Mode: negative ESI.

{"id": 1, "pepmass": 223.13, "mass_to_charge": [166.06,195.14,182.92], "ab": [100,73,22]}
Best ion formula, uncertain: C13H19O3-. A better scan would help confirm this. Confidence 0.87. Retention 388 s.

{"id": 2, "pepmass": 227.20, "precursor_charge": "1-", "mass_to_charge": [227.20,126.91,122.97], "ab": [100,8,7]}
The ion is C14H27O2-. A better scan would help confirm this. Retention 478 s.

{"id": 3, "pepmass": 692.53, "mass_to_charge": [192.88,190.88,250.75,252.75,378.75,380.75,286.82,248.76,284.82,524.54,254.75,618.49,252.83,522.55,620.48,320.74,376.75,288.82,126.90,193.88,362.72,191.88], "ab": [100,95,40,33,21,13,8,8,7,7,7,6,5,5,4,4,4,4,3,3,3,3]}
Likely inorganic or metal-containing ion. A better scan would help confirm this. Confidence 0.78. Retention 430 s.

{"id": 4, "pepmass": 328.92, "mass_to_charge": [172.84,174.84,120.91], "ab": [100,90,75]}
Likely inorganic or metal-containing ion. A better scan would help confirm this. Confidence 0.78. Retention 389 s.

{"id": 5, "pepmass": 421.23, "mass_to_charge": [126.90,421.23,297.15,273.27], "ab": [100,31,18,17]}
Best ion formula, uncertain: C20H37O7S-. A better scan would help confirm this. Retention 435 s.

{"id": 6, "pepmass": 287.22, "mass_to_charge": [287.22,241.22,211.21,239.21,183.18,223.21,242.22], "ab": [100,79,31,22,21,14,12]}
The ion is C16H31O4-. A better scan would help confirm this. Confidence 0.98. Retention 403 s.

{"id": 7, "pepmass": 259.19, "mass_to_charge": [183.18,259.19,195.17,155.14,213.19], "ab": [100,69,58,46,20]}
The ion is C14H27O4-. A better scan would help confirm this. Confidence 0.98. Retention 360 s.

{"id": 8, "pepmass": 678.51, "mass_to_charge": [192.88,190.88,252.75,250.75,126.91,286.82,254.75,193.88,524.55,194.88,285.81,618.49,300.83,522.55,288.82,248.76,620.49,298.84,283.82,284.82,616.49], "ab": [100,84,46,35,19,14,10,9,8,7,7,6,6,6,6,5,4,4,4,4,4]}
Likely inorganic or metal-containing ion. A better scan would help confirm this. Confidence 0.78. Retention 430 s.

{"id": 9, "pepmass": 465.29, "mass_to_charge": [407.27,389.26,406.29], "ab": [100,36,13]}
Best ion formula, uncertain: C26H41O7-. This ion alone may not settle the call. Retention 492 s.

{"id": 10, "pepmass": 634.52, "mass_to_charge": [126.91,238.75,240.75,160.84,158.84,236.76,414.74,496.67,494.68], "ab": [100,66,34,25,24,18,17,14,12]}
Likely inorganic or metal-containing ion. A better scan would help confirm this. Confidence 0.78. Retention 480 s.

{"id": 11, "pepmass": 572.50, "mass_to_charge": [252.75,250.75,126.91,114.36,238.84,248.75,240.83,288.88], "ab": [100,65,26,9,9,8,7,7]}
Likely inorganic or metal-containing ion. A better scan would help confirm this. Confidence 0.78. Retention 372 s.

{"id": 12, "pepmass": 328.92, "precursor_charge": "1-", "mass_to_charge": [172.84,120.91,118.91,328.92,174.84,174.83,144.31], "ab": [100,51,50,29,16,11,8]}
Likely inorganic or metal-containing ion. A better scan would help confirm this. Confidence 0.78. Retention 397 s.

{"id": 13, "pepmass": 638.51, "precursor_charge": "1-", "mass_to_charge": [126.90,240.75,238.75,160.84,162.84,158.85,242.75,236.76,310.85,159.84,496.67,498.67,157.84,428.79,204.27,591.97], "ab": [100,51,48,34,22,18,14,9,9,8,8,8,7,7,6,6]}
Likely inorganic or metal-containing ion. A better scan would help confirm this. Confidence 0.78. Retention 480 s.

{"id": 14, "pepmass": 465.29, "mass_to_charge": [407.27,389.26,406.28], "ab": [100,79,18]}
Best ion formula, uncertain: C26H41O7-. This ion alone may not settle the call. Retention 491 s.

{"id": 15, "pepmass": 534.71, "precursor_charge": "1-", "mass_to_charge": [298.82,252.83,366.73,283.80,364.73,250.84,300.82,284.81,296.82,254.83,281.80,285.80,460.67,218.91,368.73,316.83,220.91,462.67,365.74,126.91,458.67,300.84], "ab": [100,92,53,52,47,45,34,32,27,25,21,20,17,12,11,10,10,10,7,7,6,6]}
Likely inorganic or metal-containing ion. A better scan would help confirm this. Confidence 0.78. Retention 372 s.

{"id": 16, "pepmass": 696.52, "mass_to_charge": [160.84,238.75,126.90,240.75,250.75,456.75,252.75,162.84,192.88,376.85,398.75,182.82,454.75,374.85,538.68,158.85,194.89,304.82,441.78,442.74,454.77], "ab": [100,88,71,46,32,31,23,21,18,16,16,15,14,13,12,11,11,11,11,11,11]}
Likely inorganic or metal-containing ion. A better scan would help confirm this. Confidence 0.78. Retention 450 s.

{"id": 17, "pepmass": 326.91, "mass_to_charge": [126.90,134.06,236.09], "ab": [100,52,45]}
Likely inorganic or metal-containing ion. A better scan would help confirm this. Confidence 0.78. Retention 365 s.

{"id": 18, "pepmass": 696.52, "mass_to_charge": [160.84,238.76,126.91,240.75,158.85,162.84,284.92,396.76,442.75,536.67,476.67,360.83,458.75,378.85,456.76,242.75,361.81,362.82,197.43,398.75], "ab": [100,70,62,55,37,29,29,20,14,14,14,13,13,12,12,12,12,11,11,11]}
Likely inorganic or metal-containing ion. A better scan would help confirm this. Confidence 0.78. Retention 484 s.

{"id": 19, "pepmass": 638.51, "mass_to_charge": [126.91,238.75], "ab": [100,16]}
Likely inorganic or metal-containing ion. A better scan would help confirm this. Confidence 0.78. Retention 475 s.

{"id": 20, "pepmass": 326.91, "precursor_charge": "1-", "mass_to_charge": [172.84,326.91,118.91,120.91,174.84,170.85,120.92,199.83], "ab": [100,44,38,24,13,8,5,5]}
Likely inorganic or metal-containing ion. A better scan would help confirm this. Confidence 0.78. Retention 377 s.

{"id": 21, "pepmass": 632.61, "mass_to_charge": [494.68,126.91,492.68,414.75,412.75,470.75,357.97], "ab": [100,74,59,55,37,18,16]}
Likely inorganic or metal-containing ion. A better scan would help confirm this. Confidence 0.78. Retention 450 s.

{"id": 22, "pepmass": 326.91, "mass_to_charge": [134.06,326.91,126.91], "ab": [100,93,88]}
Likely inorganic or metal-containing ion. A better scan would help confirm this. Confidence 0.78. Retention 366 s.

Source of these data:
Organism or sample type: Asparagopsis taxiformis
Mass spectrometer: Bruker timsTOF
This injection: material: gametophyte thalli; time: Winter; sampling year: 2023; sample source: sample; chromatography: Reversed phase; Phenomenex Kinetex C18 (50 x 2.1mm,1.7um)
Project: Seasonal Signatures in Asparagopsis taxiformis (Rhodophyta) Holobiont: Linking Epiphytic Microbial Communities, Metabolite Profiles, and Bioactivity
